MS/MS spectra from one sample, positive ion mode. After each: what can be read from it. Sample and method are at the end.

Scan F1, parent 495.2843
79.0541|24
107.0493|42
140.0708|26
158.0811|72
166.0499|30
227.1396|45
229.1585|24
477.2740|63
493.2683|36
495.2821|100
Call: Ranked ion formulas (unconfirmed): C29H39N2O5+ (score 0.79, explains 83%). Under C29H39N2O5+: main product ions: 477.2740 C29H37N2O4+, 229.1585 C16H21O+, 227.1396 C11H19N2O3+, 166.0499 C8H8NO3+, 158.0811 C7H12NO3+, 140.0708 C7H10NO2+, 107.0493 C7H7O+, 79.0541 C6H7+. Mass differences fit H2O to 477.2740. RT = 13.4 min

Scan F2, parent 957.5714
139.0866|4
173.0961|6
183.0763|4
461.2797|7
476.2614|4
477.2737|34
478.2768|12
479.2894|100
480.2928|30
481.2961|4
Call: Likely formula C29H38N2O4 ([2M+H]+, ion C58H77N4O8+). This ion alone may not settle the call. RT = 14.5 min.
Assigned peaks: 173.0961 C12H13O+; 461.2797 C29H37N2O3+; 477.2737 C29H37N2O4+; 479.2894 C29H39N2O4+

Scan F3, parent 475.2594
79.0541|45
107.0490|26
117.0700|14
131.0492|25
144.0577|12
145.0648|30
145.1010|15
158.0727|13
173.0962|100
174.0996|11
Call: Ranked ion formulas (unconfirmed): C29H35N2O4+ (score 0.45, explains 96%). Fragments with one fitting formula: 145.1010 C11H13+, 117.0700 C9H9+, 107.0490 C7H7O+, 79.0541 C6H7+. RT = 14.4 min

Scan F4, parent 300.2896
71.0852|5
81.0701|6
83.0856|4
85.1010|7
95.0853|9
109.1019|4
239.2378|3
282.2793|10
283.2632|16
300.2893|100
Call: [M+H]+ of C18H37NO2; probably Palmitoylethanolamide, CCCCCCCCCCCCCCCC(=O)NCCO or a near isomer. RT = 14.6 min.
Ranked candidates for C18H37NO2 [M+H]+: Palmitoylethanolamide, CCCCCCCCCCCCCCCC(=O)NCCO (0.75); 2-aminoethyl hexadecanoate, CCCCCCCCCCCCCCCC(=O)OCCN (0.04); none of these (0.21)
Assigned peaks: 71.0852 C5H11+; 81.0701 C6H9+; 83.0856 C6H11+; 85.1010 C6H13+; 95.0853 C7H11+; 109.1019 C8H13+; 239.2378 C16H31O+ (loss of C2H7NO); 282.2793 C18H36NO+ (loss of H2O); 283.2632 C18H35O2+ (loss of NH3); 300.2893 C18H38NO2+ precursor

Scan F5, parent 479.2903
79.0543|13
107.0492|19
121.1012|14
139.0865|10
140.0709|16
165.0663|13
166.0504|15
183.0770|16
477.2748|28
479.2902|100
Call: Likely formula C29H38N2O4 ([M+H]+, ion C29H39N2O4+). RT = 14.4 min.
Ranked candidates for C29H38N2O4 [M+H]+: Ikarugamycin, CCC1C(C)CC2C1C=CC1C3CC=CC(=O)NCCCC4NC(=O)C(=C(O)C=CC3CC12)C4=O (0.46); pactamide C, CCC1CC2CC3C=CC=CC(=O)NCCCC4NC(=O)C(=C4O)C(=O)C=CC=CCC3C2C1C (0.09); none of these (0.45)
Assigned peaks: 79.0543 C6H7+; 107.0492 C7H7O+; 121.1012 C9H13+; 139.0865 C7H11N2O+; 140.0709 C7H10NO2+; 165.0663 C8H9N2O2+; 166.0504 C8H8NO3+; 183.0770 C8H11N2O3+; 479.2902 C29H39N2O4+ precursor

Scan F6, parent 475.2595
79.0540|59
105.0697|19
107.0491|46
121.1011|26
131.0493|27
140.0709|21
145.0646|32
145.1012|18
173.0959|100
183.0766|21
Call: Ranked ion formulas (unconfirmed): C29H35N2O4+ (score 0.24, explains 96%). Fragments with one fitting formula: 145.1012 C11H13+, 140.0709 C7H10NO2+, 121.1011 C9H13+, 107.0491 C7H7O+, 105.0697 C8H9+, 79.0540 C6H7+. RT = 14.4 min

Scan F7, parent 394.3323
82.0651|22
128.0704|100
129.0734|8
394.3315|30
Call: Ion formula probably C24H44NO3+. RT = 13.6 min.
Assigned peaks: 82.0651 C5H8N+; 128.0704 C6H10NO2+; 394.3315 C24H44NO3+ precursor

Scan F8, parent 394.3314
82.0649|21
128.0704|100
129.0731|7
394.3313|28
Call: Ion formula probably C24H44NO3+. RT = 13.6 min.
Assigned peaks: 82.0649 C5H8N+; 128.0704 C6H10NO2+; 394.3313 C24H44NO3+ precursor

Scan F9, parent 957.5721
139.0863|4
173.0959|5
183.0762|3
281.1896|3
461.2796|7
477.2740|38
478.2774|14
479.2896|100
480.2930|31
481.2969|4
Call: Likely formula C29H38N2O4 ([2M+H]+, ion C58H77N4O8+). This ion alone may not settle the call. RT = 14.5 min.
Assigned peaks: 173.0959 C12H13O+; 461.2796 C29H37N2O3+; 477.2740 C29H37N2O4+; 479.2896 C29H39N2O4+

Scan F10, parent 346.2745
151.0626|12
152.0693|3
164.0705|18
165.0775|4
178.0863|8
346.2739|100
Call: Likely formula C22H35NO2 ([M+H]+, ion C22H36NO2+). RT = 14.7 min.
Assigned peaks: 151.0626 C8H9NO2+•; 164.0705 C9H10NO2+; 165.0775 C9H11NO2+•; 178.0863 C10H12NO2+; 346.2739 C22H36NO2+ precursor

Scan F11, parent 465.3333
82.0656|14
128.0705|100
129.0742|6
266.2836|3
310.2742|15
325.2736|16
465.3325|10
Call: Ranked ion formulas (unconfirmed): C26H45N2O5+ (score 0.30, explains 91%). Fragments with one fitting formula: 128.0705 C6H10NO2+, 82.0656 C5H8N+. RT = 13.4 min

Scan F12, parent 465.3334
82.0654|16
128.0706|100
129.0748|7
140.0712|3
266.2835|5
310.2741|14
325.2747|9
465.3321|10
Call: Ranked ion formulas (unconfirmed): C26H45N2O5+ (score 0.21, explains 85%). Fragments with one fitting formula: 128.0706 C6H10NO2+, 82.0654 C5H8N+. RT = 13.4 min

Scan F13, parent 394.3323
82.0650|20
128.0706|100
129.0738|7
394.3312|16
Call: Ion formula probably C24H44NO3+. RT = 13.8 min.
Assigned peaks: 82.0650 C5H8N+; 128.0706 C6H10NO2+; 394.3312 C24H44NO3+ precursor

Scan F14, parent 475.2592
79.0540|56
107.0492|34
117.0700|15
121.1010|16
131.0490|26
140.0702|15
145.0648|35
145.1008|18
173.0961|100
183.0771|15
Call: Ranked ion formulas (unconfirmed): C29H35N2O4+ (score 0.61, explains 93%). Under C29H35N2O4+: assigned ions: 183.0771 C8H11N2O3+, 173.0961 C12H13O+, 145.1008 C11H13+, 145.0648 C10H9O+, 140.0702 C7H10NO2+, 131.0490 C9H7O+, 121.1010 C9H13+, 117.0700 C9H9+, 107.0492 C7H7O+, 79.0540 C6H7+. RT = 14.4 min

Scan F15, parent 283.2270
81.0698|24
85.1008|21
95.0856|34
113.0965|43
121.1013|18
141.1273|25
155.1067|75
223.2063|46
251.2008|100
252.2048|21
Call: A weak lead: FA 16:2;O methyl ester, C17H30O3, [M+H]+. RT = 14.3 min.
Assigned peaks: 81.0698 C6H9+; 85.1008 C6H13+; 95.0856 C7H11+; 113.0965 C7H13O+; 121.1013 C9H13+; 141.1273 C9H17O+; 155.1067 C9H15O2+; 223.2063 C15H27O+ (loss of C2H4O2); 251.2008 C16H27O2+ (loss of CH4O)

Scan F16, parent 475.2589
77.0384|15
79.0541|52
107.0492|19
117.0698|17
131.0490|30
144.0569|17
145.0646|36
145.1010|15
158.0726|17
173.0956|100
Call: Ranked ion formulas (unconfirmed): C29H35N2O4+ (score 0.63, explains 90%). Under C29H35N2O4+: fragments: 173.0956 C12H13O+, 145.1010 C11H13+, 145.0646 C10H9O+, 131.0490 C9H7O+, 117.0698 C9H9+, 107.0492 C7H7O+, 79.0541 C6H7+, 77.0384 C6H5+. RT = 14.5 min

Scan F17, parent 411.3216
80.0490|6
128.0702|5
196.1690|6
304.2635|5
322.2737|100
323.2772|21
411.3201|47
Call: Ion formula probably C23H43N2O4+. Likely class: Carboxylic acids and derivatives. RT = 13.5 min.
Assigned peaks: 80.0490 C5H6N+; 128.0702 C6H10NO2+; 196.1690 C12H22NO+; 304.2635 C20H34NO+; 322.2737 C20H36NO2+ (loss of C3H7NO2); 411.3201 C23H43N2O4+ precursor

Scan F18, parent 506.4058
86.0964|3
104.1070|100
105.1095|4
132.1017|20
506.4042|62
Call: Ranked ion formulas (unconfirmed): C27H56NO7+ (score 0.54, explains 82%). Fragments with one fitting formula: 132.1017 C6H14NO2+, 104.1070 C5H14NO+. RT = 13.3 min

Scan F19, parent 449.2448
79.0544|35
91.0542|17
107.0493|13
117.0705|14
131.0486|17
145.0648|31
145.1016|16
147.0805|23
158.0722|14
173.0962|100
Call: Fragments with one fitting formula: 145.1016 C11H13+, 107.0493 C7H7O+, 91.0542 C7H7+, 79.0544 C6H7+. RT = 13.7 min

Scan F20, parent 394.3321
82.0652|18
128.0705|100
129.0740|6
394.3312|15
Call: Ion formula probably C24H44NO3+. RT = 13.9 min.
Assigned peaks: 82.0652 C5H8N+; 128.0705 C6H10NO2+; 394.3312 C24H44NO3+ precursor

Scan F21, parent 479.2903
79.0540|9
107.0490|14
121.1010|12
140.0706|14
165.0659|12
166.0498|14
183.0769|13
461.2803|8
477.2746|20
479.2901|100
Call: Likely formula C29H38N2O4 ([M+H]+, ion C29H39N2O4+). RT = 14.4 min.
Ranked candidates for C29H38N2O4 [M+H]+: Ikarugamycin, CCC1C(C)CC2C1C=CC1C3CC=CC(=O)NCCCC4NC(=O)C(=C(O)C=CC3CC12)C4=O (0.46); pactamide C, CCC1CC2CC3C=CC=CC(=O)NCCCC4NC(=O)C(=C4O)C(=O)C=CC=CCC3C2C1C (0.09); none of these (0.45)
Assigned peaks: 79.0540 C6H7+; 107.0490 C7H7O+; 121.1010 C9H13+; 140.0706 C7H10NO2+; 165.0659 C8H9N2O2+; 166.0498 C8H8NO3+; 183.0769 C8H11N2O3+; 461.2803 C29H37N2O3+ (loss of H2O); 479.2901 C29H39N2O4+ precursor

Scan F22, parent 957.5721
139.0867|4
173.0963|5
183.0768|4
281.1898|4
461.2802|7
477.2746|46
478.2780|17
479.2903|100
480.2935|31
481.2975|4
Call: Likely formula C29H38N2O4 ([2M+H]+, ion C58H77N4O8+). This ion alone may not settle the call. RT = 14.5 min.
Assigned peaks: 139.0867 C7H11N2O+; 173.0963 C12H13O+; 183.0768 C8H11N2O3+; 461.2802 C29H37N2O3+; 477.2746 C29H37N2O4+; 479.2903 C29H39N2O4+

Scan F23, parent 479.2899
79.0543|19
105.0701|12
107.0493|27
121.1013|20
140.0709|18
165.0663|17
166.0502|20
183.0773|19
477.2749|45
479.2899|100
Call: Likely formula C29H38N2O4 ([M+H]+, ion C29H39N2O4+). RT = 14.4 min.
Ranked candidates for C29H38N2O4 [M+H]+: Ikarugamycin, CCC1C(C)CC2C1C=CC1C3CC=CC(=O)NCCCC4NC(=O)C(=C(O)C=CC3CC12)C4=O (0.46); pactamide C, CCC1CC2CC3C=CC=CC(=O)NCCCC4NC(=O)C(=C4O)C(=O)C=CC=CCC3C2C1C (0.09); none of these (0.45)
Assigned peaks: 79.0543 C6H7+; 105.0701 C8H9+; 107.0493 C7H7O+; 121.1013 C9H13+; 140.0709 C7H10NO2+; 165.0663 C8H9N2O2+; 166.0502 C8H8NO3+; 183.0773 C8H11N2O3+; 479.2899 C29H39N2O4+ precursor

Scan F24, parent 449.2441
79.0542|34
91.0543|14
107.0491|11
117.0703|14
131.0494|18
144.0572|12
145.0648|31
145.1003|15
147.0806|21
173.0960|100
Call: Fragments with one fitting formula: 117.0703 C9H9+, 107.0491 C7H7O+, 91.0543 C7H7+, 79.0542 C6H7+. RT = 13.7 min

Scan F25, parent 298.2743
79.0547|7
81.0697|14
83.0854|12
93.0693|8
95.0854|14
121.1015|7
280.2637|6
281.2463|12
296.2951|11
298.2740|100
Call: A weak lead: NAE 16:1, C18H35NO2, [M+H]+. RT = 13.5 min.
Assigned peaks: 79.0547 C6H7+; 81.0697 C6H9+; 83.0854 C6H11+; 93.0693 C7H9+; 95.0854 C7H11+; 121.1015 C9H13+; 280.2637 C18H34NO+ (loss of H2O); 298.2740 C18H36NO2+ precursor

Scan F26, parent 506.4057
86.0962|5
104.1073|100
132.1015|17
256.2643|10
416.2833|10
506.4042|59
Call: Ranked ion formulas (unconfirmed): C27H56NO7+ (score 0.49, explains 86%). Fragments with one fitting formula: 104.1073 C5H14NO+, 86.0962 C5H12N+. RT = 13.5 min

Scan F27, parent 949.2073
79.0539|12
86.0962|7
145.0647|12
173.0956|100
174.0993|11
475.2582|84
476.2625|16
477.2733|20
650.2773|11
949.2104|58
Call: Fragments with one fitting formula: 86.0962 C5H12N+, 79.0539 C6H7+. RT = 14.7 min

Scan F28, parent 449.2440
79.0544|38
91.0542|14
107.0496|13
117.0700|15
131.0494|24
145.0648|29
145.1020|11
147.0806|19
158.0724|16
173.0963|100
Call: Fragments with one fitting formula: 117.0700 C9H9+, 107.0496 C7H7O+, 91.0542 C7H7+, 79.0544 C6H7+. RT = 13.7 min

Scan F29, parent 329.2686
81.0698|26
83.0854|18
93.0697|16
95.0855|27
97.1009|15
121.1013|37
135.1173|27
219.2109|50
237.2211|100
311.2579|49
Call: Probably MG 16:1, C19H36O4, as [M+H]+. RT = 14.5 min.
Assigned peaks: 81.0698 C6H9+; 83.0854 C6H11+; 93.0697 C7H9+; 95.0855 C7H11+; 97.1009 C7H13+; 121.1013 C9H13+; 135.1173 C10H15+; 219.2109 C16H27+; 237.2211 C16H29O+ (loss of C3H8O3); 311.2579 C19H35O3+ (loss of H2O)

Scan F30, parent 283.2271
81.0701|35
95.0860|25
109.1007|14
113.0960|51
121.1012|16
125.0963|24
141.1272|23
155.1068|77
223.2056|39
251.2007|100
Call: A weak lead: FA 16:2;O methyl ester, C17H30O3, [M+H]+. RT = 14.3 min.
Assigned peaks: 81.0701 C6H9+; 95.0860 C7H11+; 109.1007 C8H13+; 113.0960 C7H13O+; 121.1012 C9H13+; 125.0963 C8H13O+; 141.1272 C9H17O+; 155.1068 C9H15O2+; 223.2056 C15H27O+ (loss of C2H4O2); 251.2007 C16H27O2+ (loss of CH4O)

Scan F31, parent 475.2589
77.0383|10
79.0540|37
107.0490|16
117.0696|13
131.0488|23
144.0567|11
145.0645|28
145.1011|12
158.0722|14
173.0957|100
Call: Ranked ion formulas (unconfirmed): C29H35N2O4+ (score 0.62, explains 100%). If right, neutral C29H34N2O4, [M+H]+. Under C29H35N2O4+: assigned ions: 173.0957 C12H13O+, 145.1011 C11H13+, 145.0645 C10H9O+, 131.0488 C9H7O+, 117.0696 C9H9+, 107.0490 C7H7O+, 79.0540 C6H7+, 77.0383 C6H5+. RT = 14.5 min

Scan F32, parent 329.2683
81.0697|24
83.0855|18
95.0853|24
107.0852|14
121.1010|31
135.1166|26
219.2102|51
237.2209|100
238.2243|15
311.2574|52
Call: Probably MG 16:1, C19H36O4, as [M+H]+. RT = 14.5 min.
Assigned peaks: 81.0697 C6H9+; 83.0855 C6H11+; 95.0853 C7H11+; 107.0852 C8H11+; 121.1010 C9H13+; 135.1166 C10H15+; 219.2102 C16H27+; 237.2209 C16H29O+ (loss of C3H8O3); 311.2574 C19H35O3+ (loss of H2O)

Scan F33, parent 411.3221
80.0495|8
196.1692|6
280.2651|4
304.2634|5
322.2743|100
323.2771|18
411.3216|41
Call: Ion formula probably C23H43N2O4+. Likely class: Carboxylic acids and derivatives. RT = 13.6 min.
Assigned peaks: 80.0495 C5H6N+; 196.1692 C12H22NO+; 304.2634 C20H34NO+; 322.2743 C20H36NO2+ (loss of C3H7NO2); 411.3216 C23H43N2O4+ precursor

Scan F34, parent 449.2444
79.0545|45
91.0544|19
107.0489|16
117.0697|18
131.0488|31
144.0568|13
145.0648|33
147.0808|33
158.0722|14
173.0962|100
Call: Ranked ion formulas (unconfirmed): C27H33N2O4+ (score 0.11, explains 94%). Fragments with one fitting formula: 117.0697 C9H9+, 107.0489 C7H7O+, 91.0544 C7H7+, 79.0545 C6H7+. RT = 13.9 min

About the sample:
Source: Pseudoalteromonas
MS platform: impact II
Preparation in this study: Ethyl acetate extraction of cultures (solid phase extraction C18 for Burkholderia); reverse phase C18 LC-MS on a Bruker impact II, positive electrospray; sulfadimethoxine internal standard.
Extract: dried (lyophilized) material
Material: bacterial culture from coral isolate
